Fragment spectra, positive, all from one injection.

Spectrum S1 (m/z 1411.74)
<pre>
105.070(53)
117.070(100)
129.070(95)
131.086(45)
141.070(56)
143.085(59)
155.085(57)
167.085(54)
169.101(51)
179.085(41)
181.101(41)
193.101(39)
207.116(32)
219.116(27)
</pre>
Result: Low-mass fragments fit 169.101 C13H13+, 155.085 C12H11+, 143.085 C11H11+, 141.070 C11H9+, 131.086 C10H11+, 129.070 C10H9+, 117.070 C9H9+, 105.070 C8H9+. Retention 7.8 min.

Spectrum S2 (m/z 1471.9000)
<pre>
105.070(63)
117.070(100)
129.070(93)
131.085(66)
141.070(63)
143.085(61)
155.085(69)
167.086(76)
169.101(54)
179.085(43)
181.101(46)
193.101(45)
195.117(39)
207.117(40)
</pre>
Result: Low-mass fragments fit 169.101 C13H13+, 155.085 C12H11+, 143.085 C11H11+, 141.070 C11H9+, 131.085 C10H11+, 129.070 C10H9+, 117.070 C9H9+, 105.070 C8H9+. Retention 7.8 min.

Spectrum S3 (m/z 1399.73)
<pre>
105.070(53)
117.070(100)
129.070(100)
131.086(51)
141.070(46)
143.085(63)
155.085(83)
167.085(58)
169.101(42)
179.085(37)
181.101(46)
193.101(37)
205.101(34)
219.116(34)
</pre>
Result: Low-mass fragments fit 169.101 C13H13+, 155.085 C12H11+, 143.085 C11H11+, 141.070 C11H9+, 131.086 C10H11+, 129.070 C10H9+, 117.070 C9H9+, 105.070 C8H9+. Retention 7.8 min.

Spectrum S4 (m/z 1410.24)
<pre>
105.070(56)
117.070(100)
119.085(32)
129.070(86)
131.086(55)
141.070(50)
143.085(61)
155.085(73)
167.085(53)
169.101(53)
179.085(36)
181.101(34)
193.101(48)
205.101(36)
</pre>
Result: Low-mass fragments fit 169.101 C13H13+, 155.085 C12H11+, 143.085 C11H11+, 141.070 C11H9+, 131.086 C10H11+, 129.070 C10H9+, 119.085 C9H11+, 117.070 C9H9+, 105.070 C8H9+. Retention 7.8 min.

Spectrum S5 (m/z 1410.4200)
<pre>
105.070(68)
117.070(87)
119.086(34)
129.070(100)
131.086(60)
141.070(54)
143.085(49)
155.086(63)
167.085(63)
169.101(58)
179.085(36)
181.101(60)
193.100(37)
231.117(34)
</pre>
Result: Low-mass fragments fit 169.101 C13H13+, 155.086 C12H11+, 143.085 C11H11+, 141.070 C11H9+, 131.086 C10H11+, 129.070 C10H9+, 119.086 C9H11+, 117.070 C9H9+, 105.070 C8H9+. Retention 7.8 min.

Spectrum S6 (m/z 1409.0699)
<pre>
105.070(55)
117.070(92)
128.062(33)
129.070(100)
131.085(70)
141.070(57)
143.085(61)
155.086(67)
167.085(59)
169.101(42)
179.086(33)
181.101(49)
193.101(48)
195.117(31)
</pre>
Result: Low-mass fragments fit 169.101 C13H13+, 155.086 C12H11+, 143.085 C11H11+, 141.070 C11H9+, 131.085 C10H11+, 129.070 C10H9+, 117.070 C9H9+, 105.070 C8H9+. Retention 7.8 min.

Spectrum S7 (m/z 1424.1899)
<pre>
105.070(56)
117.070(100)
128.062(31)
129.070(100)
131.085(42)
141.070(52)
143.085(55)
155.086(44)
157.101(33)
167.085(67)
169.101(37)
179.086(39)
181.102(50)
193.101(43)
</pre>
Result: Low-mass fragments fit 169.101 C13H13+, 157.101 C12H13+, 155.086 C12H11+, 143.085 C11H11+, 141.070 C11H9+, 131.085 C10H11+, 129.070 C10H9+, 117.070 C9H9+, 105.070 C8H9+. Retention 7.9 min.

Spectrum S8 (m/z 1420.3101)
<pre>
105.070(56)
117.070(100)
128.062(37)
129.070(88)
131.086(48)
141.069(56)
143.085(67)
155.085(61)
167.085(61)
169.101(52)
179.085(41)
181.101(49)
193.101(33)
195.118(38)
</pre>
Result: Low-mass fragments fit 169.101 C13H13+, 155.085 C12H11+, 143.085 C11H11+, 141.069 C11H9+, 131.086 C10H11+, 129.070 C10H9+, 117.070 C9H9+, 105.070 C8H9+. Retention 7.9 min.

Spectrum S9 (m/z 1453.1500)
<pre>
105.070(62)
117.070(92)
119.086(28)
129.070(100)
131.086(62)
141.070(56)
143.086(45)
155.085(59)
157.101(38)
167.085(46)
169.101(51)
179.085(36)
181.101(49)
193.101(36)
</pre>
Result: Low-mass fragments fit 169.101 C13H13+, 157.101 C12H13+, 155.085 C12H11+, 143.086 C11H11+, 141.070 C11H9+, 131.086 C10H11+, 129.070 C10H9+, 119.086 C9H11+, 117.070 C9H9+, 105.070 C8H9+. Retention 7.9 min.

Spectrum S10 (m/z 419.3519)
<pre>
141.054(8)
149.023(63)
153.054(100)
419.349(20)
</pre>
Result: Low-mass fragments fit 153.054 C8H9O3+, 141.054 C7H9O3+. Retention 8.2 min.

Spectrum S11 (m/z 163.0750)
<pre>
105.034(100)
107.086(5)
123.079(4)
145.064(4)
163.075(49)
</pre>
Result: Unknown. Retention 8.2 min.

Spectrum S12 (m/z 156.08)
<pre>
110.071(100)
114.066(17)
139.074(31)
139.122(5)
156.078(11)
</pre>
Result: Not annotated. Retention 8.9 min.

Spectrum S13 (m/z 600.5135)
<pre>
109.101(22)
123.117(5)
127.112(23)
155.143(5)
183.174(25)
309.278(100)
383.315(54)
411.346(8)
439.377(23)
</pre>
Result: Low-mass fragments fit 127.112 C8H15O+, 123.117 C9H15+, 109.101 C8H13+. Retention 9.1 min.

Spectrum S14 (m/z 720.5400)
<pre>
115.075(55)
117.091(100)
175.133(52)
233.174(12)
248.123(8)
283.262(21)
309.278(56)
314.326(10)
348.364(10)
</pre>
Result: Low-mass fragments fit 117.091 C6H13O2+, 115.075 C6H11O2+. Retention 9.3 min.

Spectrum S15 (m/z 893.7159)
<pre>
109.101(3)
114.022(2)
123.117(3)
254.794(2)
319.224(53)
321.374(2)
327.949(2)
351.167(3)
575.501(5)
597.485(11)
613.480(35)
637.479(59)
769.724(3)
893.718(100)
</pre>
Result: Low-mass fragments fit 123.117 C9H15+, 109.101 C8H13+. Retention 9.6 min.

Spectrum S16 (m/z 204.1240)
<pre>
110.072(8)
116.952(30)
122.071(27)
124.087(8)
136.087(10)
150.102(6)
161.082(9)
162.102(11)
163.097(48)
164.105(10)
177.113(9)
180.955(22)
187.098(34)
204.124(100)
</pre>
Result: Low-mass fragments fit 162.102 C9H12N3+, 161.082 C8H9N4+, 150.102 C8H12N3+, 136.087 C7H10N3+, 124.087 C6H10N3+, 122.071 C6H8N3+. Retention 11.3 min.

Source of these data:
Listed for the study as a whole: Homo sapiens, Felis catus
Acquired on: qExactive
Preparation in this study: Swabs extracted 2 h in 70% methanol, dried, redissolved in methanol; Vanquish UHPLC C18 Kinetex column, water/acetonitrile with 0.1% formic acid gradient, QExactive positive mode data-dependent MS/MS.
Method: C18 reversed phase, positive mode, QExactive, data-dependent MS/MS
Extract: 70% methanol swab extract
Study: Fermentation Festival Samples GNPS
